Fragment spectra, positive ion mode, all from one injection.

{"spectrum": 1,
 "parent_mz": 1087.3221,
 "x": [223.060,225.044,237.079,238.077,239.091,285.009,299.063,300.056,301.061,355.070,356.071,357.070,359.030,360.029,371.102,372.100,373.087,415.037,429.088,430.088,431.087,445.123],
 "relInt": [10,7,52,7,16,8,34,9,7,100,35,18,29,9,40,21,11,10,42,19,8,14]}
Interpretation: Reads as siloxane background ion. RT = 12.0 min

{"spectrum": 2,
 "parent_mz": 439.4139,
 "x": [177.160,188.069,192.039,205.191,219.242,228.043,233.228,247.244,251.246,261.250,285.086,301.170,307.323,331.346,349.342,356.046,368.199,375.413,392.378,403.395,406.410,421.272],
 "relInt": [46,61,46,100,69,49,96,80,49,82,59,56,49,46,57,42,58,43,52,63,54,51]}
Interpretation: Ion formula probably C28H55O3+. Some main peaks are unassigned, so the spectrum may be mixed. RT = 10.0 min

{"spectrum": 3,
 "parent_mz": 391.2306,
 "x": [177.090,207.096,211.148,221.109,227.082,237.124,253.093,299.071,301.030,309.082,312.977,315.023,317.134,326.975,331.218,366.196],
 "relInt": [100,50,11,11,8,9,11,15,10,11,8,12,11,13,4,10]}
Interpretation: Likely Hexa(methoxymethyl)melamine, COCN(COC)c1nc(N(COC)COC)nc(N(COC)COC)n1 (C15H30N6O6, [M+H]+). RT = 4.4 min.
Possible structures for C15H30N6O6 [M+H]+ (probability): Hexa(methoxymethyl)melamine, COCN(COC)c1nc(N(COC)COC)nc(N(COC)COC)n1, p=83% | something else, p=17%
Peak formulas, by exact mass: 177.090 C9H11N3O+• | 237.124 C12H17N2O3+ | 317.134 C11H19N5O6+•

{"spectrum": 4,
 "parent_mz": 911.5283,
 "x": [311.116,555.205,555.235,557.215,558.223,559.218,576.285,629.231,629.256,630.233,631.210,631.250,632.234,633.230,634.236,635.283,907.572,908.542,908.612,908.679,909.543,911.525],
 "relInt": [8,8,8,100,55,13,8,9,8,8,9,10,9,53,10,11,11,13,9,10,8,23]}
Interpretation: Ion C54H72N4NaO7+, likely [M+Na]+ of C54H72N4O7; structure open. This ion alone may not settle the call. RT = 11.5 min.
Peak formulas, by exact mass: 311.116 C19H16N2NaO+ | 557.215 C32H30N4NaO4+ | 629.256 C40H37O7+ | 631.250 C35H36N4NaO6+ | 632.234 C35H35N3NaO7+ | 633.230 C34H34N4NaO7+ | 911.525 precursor

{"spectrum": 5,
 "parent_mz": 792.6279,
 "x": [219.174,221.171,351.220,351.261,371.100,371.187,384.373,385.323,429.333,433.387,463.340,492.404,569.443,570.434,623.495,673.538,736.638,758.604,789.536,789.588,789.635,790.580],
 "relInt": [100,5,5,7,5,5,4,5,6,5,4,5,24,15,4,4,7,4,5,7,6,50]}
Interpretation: Tentatively Irganox 1330, Cc1c(Cc2cc(C(C)(C)C)c(O)c(C(C)(C)C)c2)c(C)c(Cc2cc(C(C)(C)C)c(O)c(C(C)(C)C)c2)c(C)c1Cc1cc(C(C)(C)C)c(O)c(C(C)(C)C)c1 (C54H78O3, [M+NH4]+). RT = 10.9 min.
Possible structures for C54H78O3 [M+NH4]+ (probability): Irganox 1330, Cc1c(Cc2cc(C(C)(C)C)c(O)c(C(C)(C)C)c2)c(C)c(Cc2cc(C(C)(C)C)c(O)c(C(C)(C)C)c2)c(C)c1Cc1cc(C(C)(C)C)c(O)c(C(C)(C)C)c1, p=63% | something else, p=37%
Peak formulas, by exact mass: 219.174 C15H23O+ | 736.638 C52H82NO+ (loss of C2O2)

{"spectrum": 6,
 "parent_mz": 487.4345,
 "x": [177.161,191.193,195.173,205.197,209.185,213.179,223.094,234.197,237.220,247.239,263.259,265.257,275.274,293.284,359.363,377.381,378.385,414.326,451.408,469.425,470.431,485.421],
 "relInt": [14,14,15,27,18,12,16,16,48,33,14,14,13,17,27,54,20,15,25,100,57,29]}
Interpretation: Likely the lipid MG 26:0;O (C29H58O5, [M+H]+). RT = 9.2 min

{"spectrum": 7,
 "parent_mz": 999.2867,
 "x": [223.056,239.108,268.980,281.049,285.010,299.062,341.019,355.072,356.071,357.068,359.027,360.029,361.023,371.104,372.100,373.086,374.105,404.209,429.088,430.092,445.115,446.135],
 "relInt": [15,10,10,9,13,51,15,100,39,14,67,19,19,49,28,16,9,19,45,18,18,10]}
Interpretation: Reads as siloxane background ion. RT = 10.2 min

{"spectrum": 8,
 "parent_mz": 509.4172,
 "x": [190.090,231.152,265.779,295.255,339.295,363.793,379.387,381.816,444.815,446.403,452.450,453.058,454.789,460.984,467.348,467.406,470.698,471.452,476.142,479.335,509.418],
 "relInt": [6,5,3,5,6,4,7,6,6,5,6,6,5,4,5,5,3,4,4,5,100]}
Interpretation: Ion formula probably C29H58NaO5+. This ion alone may not settle the call. RT = 9.2 min

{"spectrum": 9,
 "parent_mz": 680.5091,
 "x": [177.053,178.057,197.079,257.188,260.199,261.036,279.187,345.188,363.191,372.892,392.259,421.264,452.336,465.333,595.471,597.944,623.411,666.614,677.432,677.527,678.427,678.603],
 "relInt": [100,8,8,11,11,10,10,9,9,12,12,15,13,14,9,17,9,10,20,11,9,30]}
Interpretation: Ion formula probably C39H70NO8+. This ion alone may not settle the call. RT = 9.9 min

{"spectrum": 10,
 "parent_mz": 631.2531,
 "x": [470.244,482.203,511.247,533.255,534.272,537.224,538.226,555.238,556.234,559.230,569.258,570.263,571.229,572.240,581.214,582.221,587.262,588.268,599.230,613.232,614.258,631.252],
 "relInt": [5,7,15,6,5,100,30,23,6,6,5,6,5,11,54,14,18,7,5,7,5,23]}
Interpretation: Candidate ion formulas, none certain: C28H43N2O12S+ 0.09. Precursor loses CO2 to 587.262. RT = 8.1 min

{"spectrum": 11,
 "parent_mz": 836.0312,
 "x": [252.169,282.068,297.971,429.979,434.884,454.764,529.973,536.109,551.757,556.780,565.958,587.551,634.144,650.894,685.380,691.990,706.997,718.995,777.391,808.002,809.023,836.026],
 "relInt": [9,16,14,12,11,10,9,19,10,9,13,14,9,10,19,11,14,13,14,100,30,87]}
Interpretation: Precursor loses HCN to 809.023, C2H4 to 808.002. RT = 2.1 min

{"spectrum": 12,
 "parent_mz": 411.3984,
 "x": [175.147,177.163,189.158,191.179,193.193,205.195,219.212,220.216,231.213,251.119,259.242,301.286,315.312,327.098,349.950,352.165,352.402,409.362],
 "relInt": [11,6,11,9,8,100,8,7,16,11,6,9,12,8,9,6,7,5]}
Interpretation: Ion formula probably C30H51+. RT = 11.0 min.
Peak formulas, by exact mass: 175.147 C13H19+ | 177.163 C13H21+ | 191.179 C14H23+ | 205.195 C15H25+ | 259.242 C19H31+

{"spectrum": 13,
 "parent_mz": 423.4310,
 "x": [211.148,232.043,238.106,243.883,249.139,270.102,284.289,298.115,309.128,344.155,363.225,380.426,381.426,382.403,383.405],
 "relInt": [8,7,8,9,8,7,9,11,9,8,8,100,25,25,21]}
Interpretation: Ion formula probably C27H55N2O+. RT = 10.7 min.
Peak formulas, by exact mass: 380.426 C26H54N+ (loss of HNCO) | 382.403 C25H52NO+ (loss of C2H3N)

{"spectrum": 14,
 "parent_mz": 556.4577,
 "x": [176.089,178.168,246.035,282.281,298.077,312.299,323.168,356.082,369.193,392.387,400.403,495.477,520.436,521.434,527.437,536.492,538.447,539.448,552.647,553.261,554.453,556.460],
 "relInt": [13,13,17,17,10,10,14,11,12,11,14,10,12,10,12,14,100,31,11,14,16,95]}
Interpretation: Ion formula probably C32H62NO6+. RT = 9.6 min

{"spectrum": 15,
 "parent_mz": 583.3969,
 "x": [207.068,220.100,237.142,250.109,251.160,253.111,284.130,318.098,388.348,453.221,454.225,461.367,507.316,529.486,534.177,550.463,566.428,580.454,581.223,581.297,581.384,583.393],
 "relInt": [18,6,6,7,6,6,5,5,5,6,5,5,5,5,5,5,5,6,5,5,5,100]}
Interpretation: Ion formula probably C34H56NaO6+. This ion alone may not settle the call. RT = 9.7 min

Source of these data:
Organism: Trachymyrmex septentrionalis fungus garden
MS platform: maXis
Sample: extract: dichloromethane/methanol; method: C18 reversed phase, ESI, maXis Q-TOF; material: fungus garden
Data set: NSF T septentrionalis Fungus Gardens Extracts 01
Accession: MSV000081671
